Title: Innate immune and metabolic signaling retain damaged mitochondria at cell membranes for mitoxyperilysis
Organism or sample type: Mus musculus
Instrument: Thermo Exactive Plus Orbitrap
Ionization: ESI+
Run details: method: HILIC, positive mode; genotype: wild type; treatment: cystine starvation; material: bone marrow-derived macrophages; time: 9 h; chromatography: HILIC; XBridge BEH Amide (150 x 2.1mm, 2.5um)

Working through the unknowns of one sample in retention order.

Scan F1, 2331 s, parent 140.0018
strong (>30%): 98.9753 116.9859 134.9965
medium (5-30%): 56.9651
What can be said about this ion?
Likely inorganic or metal-containing ion. Confidence 0.80.

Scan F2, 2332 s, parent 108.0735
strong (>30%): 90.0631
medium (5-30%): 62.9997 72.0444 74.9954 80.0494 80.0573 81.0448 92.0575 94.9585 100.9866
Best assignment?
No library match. No confident formula. Neutral losses: H2O to 90.0631.

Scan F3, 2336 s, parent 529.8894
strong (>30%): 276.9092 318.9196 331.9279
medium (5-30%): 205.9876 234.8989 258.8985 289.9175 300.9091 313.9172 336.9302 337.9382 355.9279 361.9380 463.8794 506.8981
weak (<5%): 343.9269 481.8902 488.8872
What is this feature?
Likely inorganic or metal-containing ion. Confidence 0.80.

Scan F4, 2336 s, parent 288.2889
strong (>30%): 271.2626 [C17H35O2+ (loss of NH3)]
medium (5-30%): 61.9689 71.0857 [C5H11+] 85.1013 [C6H13+] 91.8927 107.0856 [C8H11+] 117.0910 [C6H13O2+] 147.1162 275.2134
Which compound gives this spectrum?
Likely formula C17H34O2 ([M+NH4]+, ion C17H38NO2+). Class: Fatty Acyls. Confidence 1.00.
Possible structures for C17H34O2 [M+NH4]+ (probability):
  formyl 2,6,10-trimethyl-tridecanoate, CCCC(C)CCCC(C)CCCC(C)C(=O)OC: 4%
  methyl 2,8-dimethyltetradecanoate, CCCCCCC(C)CCCCCC(C)C(=O)OC: 4%
  none of these: 92%

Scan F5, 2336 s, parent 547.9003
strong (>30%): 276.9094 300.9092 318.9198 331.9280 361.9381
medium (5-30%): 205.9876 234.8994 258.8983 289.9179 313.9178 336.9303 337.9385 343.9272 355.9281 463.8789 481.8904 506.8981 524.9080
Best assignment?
Likely inorganic or metal-containing ion. Confidence 0.80.

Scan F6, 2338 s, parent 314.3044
strong (>30%): 57.0701 [C4H9+] 67.0543 [C5H7+] 69.0699 [C5H9+] 71.0856 [C5H11+] 81.0698 [C6H9+] 83.0855 [C6H11+] 95.0855 [C7H11+] 97.0648 [C6H9O+] 97.1012 [C7H13+] 107.0856 [C8H11+] 109.1013 [C8H13+] 111.1168 [C8H15+] 121.1010 [C9H13+] 135.1169 [C10H15+] 149.1325 [C11H17+] 247.2418 [C18H31+ (loss of CH9NO2)]
medium (5-30%): 111.0806 [C7H11O+] 308.9353
What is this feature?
Likely formula C19H36O2 ([M+NH4]+, ion C19H40NO2+). Class: Fatty Acyls. Confidence 0.72.

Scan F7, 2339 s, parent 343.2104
strong (>30%): 139.0026 157.0132 [C6H5O5+]
medium (5-30%): 57.0702 [C4H9+] 111.0076 [C5H3O3+]
weak (<5%): 175.0238 263.1460
Best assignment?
Tentatively tributyl (Z)-prop-1-ene-1,2,3-tricarboxylate, CCCCOC(=O)C=C(CC(=O)OCCCC)C(=O)OCCCC or a related isomer (C18H30O6, [M+H]+). Class: Carboxylic acids and derivatives. Confidence 0.53.

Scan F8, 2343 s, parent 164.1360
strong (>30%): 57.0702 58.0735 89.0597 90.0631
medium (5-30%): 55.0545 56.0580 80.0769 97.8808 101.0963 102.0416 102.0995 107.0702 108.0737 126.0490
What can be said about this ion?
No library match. No confident formula. Neutral losses: C4H8 to 108.0737.

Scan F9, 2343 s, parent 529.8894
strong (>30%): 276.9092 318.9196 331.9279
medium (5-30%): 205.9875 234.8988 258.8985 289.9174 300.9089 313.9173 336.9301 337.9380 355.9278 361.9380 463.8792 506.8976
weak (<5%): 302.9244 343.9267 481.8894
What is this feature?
Likely inorganic or metal-containing ion. Confidence 0.80.

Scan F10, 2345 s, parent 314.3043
strong (>30%): 57.0702 [C4H9+] 69.0699 [C5H9+] 71.0855 [C5H11+] 81.0698 [C6H9+] 83.0855 [C6H11+] 85.1012 [C6H13+] 95.0855 [C7H11+] 97.0648 [C6H9O+] 97.1011 [C7H13+] 107.0856 [C8H11+] 109.1012 [C8H13+] 111.1167 [C8H15+] 121.1011 [C9H13+] 135.1167 [C10H15+] 149.1322 [C11H17+] 247.2418 [C18H31+ (loss of CH9NO2)]
medium (5-30%): 55.0545 [C4H7+] 67.0543 [C5H7+]
Best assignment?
Likely formula C19H36O2 ([M+NH4]+, ion C19H40NO2+). Class: Fatty Acyls. Confidence 0.72.

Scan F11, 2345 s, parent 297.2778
strong (>30%): 55.0545 [C4H7+] 57.0702 [C4H9+] 67.0543 [C5H7+] 69.0699 [C5H9+] 71.0855 [C5H11+] 81.0699 [C6H9+] 83.0855 [C6H11+] 93.0699 [C7H9+] 95.0855 [C7H11+] 97.0648 [C6H9O+] 97.1012 [C7H13+] 107.0855 [C8H11+] 109.1012 [C8H13+] 111.1168 [C8H15+] 121.1012 [C9H13+] 135.1168 [C10H15+] 149.1325 [C11H17+]
medium (5-30%): 85.1011 [C6H13+]
Annotation?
Tentatively the lipid FA 18:1 methyl ester (C19H36O2, [M+H]+). Confidence 0.65.

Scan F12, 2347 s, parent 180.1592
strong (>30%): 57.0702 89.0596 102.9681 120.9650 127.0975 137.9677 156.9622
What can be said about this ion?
Likely inorganic or metal-containing ion. Confidence 0.80.

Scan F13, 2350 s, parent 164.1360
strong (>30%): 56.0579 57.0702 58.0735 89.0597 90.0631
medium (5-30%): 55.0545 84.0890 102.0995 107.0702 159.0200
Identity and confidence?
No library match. No confident formula.

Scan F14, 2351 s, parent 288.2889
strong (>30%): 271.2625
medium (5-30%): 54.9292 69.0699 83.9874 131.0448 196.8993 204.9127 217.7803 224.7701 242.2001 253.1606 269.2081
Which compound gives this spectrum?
Composition C17H38NO2+; not identified further. Much of the strong signal is not assigned to this ion.

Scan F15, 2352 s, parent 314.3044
strong (>30%): 55.0545 [C4H7+] 57.0702 [C4H9+] 69.0700 [C5H9+] 71.0855 [C5H11+] 81.0699 [C6H9+] 83.0855 [C6H11+] 93.0699 [C7H9+] 95.0856 [C7H11+] 97.0648 [C6H9O+] 97.1012 [C7H13+] 107.0855 [C8H11+] 109.1012 [C8H13+] 111.1169 [C8H15+] 121.1012 [C9H13+] 135.1169 [C10H15+] 149.1325 [C11H17+] 247.2415 [C18H31+ (loss of CH9NO2)]
medium (5-30%): 125.0963 [C8H13O+]
Annotation?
Likely formula C19H36O2 ([M+NH4]+, ion C19H40NO2+). Class: Fatty Acyls. Confidence 0.72.
